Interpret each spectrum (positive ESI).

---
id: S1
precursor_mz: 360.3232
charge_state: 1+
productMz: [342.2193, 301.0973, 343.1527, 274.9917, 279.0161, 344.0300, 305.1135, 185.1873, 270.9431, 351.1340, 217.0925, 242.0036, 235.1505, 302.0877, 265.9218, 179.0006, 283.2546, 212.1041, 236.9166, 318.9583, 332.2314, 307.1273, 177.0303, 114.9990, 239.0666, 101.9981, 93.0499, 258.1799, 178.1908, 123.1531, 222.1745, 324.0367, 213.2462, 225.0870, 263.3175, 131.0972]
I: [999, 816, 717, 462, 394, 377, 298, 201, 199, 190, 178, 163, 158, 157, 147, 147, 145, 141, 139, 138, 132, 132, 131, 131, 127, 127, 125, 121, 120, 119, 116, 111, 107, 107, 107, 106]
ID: Ion formula probably C22H43NNaO+. Another ion of the same compound would help confirm this. RT 840 s.

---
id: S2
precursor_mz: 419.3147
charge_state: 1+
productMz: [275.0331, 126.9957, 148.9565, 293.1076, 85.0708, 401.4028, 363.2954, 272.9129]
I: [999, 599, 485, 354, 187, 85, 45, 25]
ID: Ion formula probably C26H43O4+. This scan alone may not settle the call. Much of the strong signal is not assigned to this ion. RT 841 s.

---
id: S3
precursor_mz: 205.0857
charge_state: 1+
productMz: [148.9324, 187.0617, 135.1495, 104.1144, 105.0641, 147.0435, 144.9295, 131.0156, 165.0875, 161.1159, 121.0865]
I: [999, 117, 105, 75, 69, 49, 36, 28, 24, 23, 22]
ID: Ion formula probably C12H13O3+. This scan alone may not settle the call. Much of the strong signal is not assigned to this ion. RT 877 s.

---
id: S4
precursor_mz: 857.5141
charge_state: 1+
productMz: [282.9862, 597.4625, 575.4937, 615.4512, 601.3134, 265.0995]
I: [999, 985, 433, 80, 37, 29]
ion: [null, null, null, "C36H65NaO4P+", null, null]
ID: Ion formula probably C43H79NaO13P+. This scan alone may not settle the call. (p = 0.75). RT 908 s.

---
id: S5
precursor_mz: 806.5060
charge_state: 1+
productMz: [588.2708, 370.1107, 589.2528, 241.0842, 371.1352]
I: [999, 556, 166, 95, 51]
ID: Ion formula probably C48H69N3NaO6+. This scan alone may not settle the call. Much of the strong signal is not assigned to this ion. RT 856 s.

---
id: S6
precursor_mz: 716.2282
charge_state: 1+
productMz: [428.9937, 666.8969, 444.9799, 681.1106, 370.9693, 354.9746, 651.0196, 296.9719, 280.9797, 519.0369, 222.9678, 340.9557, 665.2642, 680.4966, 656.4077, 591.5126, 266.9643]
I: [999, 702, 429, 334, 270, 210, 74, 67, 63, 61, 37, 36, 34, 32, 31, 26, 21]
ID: Reads as siloxane background ion. This scan alone may not settle the call. (p = 0.93). RT 906 s.

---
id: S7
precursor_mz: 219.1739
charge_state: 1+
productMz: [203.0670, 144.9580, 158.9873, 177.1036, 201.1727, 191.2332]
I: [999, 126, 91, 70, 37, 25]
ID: Ion formula C15H23O+; adduct and structure open. This scan alone may not settle the call. Much of the strong signal is not assigned to this ion. RT 856 s.

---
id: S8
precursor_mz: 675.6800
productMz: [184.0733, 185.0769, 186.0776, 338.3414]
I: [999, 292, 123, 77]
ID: Reads as inorganic or metal-containing ion. This scan alone may not settle the call. (p = 0.72). RT 831 s.

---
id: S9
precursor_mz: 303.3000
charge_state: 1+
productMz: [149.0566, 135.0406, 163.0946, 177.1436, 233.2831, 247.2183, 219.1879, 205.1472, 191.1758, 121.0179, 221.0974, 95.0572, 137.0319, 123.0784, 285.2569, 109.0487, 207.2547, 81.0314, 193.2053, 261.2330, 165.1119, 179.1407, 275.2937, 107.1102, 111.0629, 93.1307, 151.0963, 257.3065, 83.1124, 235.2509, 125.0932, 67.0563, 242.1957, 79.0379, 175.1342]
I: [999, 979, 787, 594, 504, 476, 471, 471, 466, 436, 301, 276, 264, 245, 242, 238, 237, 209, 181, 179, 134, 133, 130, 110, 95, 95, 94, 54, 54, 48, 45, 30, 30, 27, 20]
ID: No annotation. RT 834 s.

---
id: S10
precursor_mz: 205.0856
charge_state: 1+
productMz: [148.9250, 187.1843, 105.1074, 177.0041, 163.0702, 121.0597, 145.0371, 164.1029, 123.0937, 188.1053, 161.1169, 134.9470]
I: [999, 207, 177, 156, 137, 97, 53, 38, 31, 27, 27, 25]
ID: Ion formula probably C12H13O3+. This scan alone may not settle the call. Much of the strong signal is not assigned to this ion. RT 839 s.

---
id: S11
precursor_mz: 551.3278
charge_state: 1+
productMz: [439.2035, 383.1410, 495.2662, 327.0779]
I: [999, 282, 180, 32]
ion: ["C26H32O4P+", "C22H24O4P+", "C30H40O4P+ (loss of C4H8)", null]
ID: [M+H]+ of C34H47O4P; best candidate, uncertain: bis(2,4-ditert-butylphenyl) phenyl phosphate, CC(C)(C)c1ccc(OP(=O)(Oc2ccccc2)Oc2ccc(C(C)(C)C)cc2C(C)(C)C)c(C(C)(C)C)c1. (p = 0.55). RT 902 s.
Possible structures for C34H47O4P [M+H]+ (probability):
bis(2,4-ditert-butylphenyl) phenyl phosphate, CC(C)(C)c1ccc(OP(=O)(Oc2ccccc2)Oc2ccc(C(C)(C)C)cc2C(C)(C)C)c(C(C)(C)C)c1 (0.55)
none of these (0.45)

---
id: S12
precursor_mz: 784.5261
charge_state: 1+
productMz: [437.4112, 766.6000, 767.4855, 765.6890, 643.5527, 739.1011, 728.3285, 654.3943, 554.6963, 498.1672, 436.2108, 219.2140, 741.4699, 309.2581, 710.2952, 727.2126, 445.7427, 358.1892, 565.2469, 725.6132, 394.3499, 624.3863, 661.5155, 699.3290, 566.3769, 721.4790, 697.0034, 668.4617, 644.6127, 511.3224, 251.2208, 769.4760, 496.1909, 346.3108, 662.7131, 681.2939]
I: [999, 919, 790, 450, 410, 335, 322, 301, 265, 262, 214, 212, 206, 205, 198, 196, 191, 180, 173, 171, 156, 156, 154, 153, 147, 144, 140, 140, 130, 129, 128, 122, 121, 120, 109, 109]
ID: Ion formula probably C48H70N3O6+. Another ion of the same compound would help confirm this. RT 847 s.

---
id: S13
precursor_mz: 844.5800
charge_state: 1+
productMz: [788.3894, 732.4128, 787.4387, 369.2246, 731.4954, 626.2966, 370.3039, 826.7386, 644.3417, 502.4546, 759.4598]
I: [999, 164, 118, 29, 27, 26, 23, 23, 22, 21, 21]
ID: Ion formula probably C49H83NO8P+. This scan alone may not settle the call. Much of the strong signal is not assigned to this ion. RT 846 s.

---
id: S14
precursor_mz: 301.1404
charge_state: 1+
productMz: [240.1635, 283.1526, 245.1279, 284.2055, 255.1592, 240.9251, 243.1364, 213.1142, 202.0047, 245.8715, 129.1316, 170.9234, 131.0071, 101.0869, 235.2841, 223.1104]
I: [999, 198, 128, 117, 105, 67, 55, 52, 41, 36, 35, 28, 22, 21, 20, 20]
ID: Ion formula C16H22NaO4+; adduct and structure open. Another ion of the same compound would help confirm this. RT 863 s.

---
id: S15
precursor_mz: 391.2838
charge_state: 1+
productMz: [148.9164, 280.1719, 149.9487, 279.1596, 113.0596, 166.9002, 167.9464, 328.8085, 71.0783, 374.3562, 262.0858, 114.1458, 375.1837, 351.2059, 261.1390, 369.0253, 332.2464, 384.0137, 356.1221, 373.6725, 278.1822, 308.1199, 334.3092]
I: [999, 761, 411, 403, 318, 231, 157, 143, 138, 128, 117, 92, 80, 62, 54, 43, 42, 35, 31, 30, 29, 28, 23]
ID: Ion formula probably C24H39O4+. Much of the strong signal is not assigned to this ion. RT 873 s.

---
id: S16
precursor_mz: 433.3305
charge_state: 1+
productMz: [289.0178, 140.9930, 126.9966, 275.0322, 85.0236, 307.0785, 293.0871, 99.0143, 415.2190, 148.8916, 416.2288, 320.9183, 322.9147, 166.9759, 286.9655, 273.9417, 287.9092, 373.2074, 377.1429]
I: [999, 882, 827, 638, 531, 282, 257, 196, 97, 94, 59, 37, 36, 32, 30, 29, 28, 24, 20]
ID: Ion formula probably C27H45O4+. This scan alone may not settle the call. Much of the strong signal is not assigned to this ion. RT 861 s.

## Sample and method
Organism or sample type: Homo sapiens
Instrument: LTQ Velos ETD
Study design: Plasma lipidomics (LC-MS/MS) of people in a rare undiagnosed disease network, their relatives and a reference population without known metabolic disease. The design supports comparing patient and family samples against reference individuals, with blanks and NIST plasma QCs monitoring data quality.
Method: LC-MS/MS lipidomics positive mode
Clinical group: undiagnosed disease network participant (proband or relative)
Material: blood plasma
Study: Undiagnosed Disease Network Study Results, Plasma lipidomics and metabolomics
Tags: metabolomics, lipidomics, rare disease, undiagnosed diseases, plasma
